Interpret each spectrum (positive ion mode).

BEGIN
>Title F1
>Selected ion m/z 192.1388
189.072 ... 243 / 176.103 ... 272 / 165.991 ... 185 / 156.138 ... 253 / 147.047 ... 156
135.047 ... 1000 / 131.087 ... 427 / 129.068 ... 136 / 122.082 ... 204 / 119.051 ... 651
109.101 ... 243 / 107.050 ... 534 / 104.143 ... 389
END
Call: Tentative composition C12H18NO+. Much of the strong signal is not assigned to this ion. Retention 7.1 min. CE 15.

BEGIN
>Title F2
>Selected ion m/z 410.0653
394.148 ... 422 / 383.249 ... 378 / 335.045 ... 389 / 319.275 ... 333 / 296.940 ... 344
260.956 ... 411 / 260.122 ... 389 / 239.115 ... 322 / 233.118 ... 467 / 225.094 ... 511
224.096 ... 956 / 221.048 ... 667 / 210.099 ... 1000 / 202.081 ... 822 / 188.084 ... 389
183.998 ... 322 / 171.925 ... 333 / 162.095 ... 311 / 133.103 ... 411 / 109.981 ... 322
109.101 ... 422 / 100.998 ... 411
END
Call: No confident match or formula. Retention 5.5 min. CE 15.

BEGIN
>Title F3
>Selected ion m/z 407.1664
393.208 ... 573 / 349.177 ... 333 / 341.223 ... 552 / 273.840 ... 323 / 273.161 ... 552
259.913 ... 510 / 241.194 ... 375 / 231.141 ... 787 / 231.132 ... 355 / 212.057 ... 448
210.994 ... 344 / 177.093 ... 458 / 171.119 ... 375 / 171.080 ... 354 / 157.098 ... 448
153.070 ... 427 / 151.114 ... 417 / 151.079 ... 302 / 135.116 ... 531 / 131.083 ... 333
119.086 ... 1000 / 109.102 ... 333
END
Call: By mass alone: 119.086 C9H11+, 109.102 C8H13+. Retention 6.7 min. CE 15.

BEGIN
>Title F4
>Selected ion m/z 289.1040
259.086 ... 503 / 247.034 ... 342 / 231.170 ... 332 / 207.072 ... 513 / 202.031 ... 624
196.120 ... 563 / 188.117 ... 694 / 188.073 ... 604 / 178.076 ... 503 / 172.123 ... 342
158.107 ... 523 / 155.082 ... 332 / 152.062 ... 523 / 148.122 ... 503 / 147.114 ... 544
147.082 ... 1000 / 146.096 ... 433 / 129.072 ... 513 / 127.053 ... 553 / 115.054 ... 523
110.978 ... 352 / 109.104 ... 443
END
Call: Tentative composition C14H18NaO5+. This ion alone may not settle the call. Much of the strong signal is not assigned to this ion. The spectrum may be mixed. Retention 6.5 min. CE 15.

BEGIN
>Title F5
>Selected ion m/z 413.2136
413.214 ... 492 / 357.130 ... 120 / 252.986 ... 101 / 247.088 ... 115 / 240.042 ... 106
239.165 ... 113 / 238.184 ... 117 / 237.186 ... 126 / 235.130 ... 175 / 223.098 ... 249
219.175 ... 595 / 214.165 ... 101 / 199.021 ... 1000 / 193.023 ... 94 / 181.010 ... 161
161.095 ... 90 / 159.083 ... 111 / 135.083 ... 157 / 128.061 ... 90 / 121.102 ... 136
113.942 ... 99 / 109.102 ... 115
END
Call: By mass alone: 121.102 C9H13+, 109.102 C8H13+. Retention 6.0 min. CE 15.

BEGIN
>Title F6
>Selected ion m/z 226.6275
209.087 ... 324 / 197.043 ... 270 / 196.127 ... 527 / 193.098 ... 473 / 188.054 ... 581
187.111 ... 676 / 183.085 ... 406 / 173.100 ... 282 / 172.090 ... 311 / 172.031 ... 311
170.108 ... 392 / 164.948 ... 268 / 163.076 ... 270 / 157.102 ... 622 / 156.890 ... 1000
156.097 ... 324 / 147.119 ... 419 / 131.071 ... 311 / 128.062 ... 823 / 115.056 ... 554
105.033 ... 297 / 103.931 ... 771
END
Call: Unknown. Retention 7.2 min. CE 15.

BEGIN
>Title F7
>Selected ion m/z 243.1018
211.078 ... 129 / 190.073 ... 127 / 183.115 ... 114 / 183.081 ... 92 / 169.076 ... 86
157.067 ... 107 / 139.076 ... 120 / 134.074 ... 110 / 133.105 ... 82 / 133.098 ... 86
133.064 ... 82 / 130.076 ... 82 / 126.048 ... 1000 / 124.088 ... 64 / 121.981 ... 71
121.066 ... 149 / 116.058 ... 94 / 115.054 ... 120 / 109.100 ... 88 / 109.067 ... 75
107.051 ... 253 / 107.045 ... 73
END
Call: Tentative composition C15H15O3+. Estimated probability 0.86. Retention 6.3 min. CE 15.
Ranked candidates for C15H14O3 [M+H]+: 4-[(E)-2-(4-hydroxyphenyl)ethenyl]-2-methoxyphenol, COc1cc(C=Cc2ccc(O)cc2)ccc1O, p=10%; none of these, p=90%
Fragment ions: 115.054 C9H7+; 121.066 C8H9O+; 133.064 C9H9O+; 139.076 C8H11O2+; 183.081 C13H11O+ (loss of C2H4O2)

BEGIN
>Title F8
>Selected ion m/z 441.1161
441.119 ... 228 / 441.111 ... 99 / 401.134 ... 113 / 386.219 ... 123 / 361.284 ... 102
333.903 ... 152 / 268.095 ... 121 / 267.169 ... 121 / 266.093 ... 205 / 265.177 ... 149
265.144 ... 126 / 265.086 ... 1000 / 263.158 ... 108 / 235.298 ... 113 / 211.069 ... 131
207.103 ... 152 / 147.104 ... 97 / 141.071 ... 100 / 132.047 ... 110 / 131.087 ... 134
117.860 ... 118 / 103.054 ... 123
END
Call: Mass differences fit C6H8O6 to 265.086. By mass alone: 141.071 C11H9+, 131.087 C10H11+. Retention 6.2 min. CE 15.

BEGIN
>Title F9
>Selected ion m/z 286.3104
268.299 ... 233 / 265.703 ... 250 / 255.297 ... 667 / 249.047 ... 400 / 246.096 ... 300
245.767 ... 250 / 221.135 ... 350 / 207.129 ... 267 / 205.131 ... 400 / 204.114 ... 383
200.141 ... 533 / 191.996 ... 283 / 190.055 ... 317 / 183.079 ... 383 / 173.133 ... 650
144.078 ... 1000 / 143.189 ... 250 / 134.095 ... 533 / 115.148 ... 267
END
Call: Mass differences fit H2O to 268.299. By mass alone: 115.148 C8H19+. Retention 8.3 min. CE 15.

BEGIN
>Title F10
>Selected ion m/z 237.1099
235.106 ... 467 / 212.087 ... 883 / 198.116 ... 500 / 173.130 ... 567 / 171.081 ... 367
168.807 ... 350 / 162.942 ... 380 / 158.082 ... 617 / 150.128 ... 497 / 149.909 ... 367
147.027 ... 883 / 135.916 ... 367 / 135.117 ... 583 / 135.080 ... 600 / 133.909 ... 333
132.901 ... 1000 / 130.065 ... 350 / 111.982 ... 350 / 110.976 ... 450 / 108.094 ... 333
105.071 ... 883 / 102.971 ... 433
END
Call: By mass alone: 135.117 C10H15+, 130.065 C9H8N+. Retention 6.3 min. CE 15.

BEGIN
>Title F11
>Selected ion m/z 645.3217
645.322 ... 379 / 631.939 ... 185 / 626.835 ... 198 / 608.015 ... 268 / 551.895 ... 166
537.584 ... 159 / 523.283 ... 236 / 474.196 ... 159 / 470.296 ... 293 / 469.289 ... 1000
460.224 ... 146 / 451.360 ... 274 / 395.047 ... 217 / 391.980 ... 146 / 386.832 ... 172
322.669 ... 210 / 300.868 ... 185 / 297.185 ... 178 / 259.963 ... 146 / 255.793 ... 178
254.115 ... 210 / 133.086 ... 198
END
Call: Ion formula C33H50NaO11+; adduct and structure open. A better scan would help confirm this. Much of the strong signal is not assigned to this ion. Retention 7.8 min. CE 15.

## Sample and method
Mass spectrometer: Waters SYNAPT G2-S
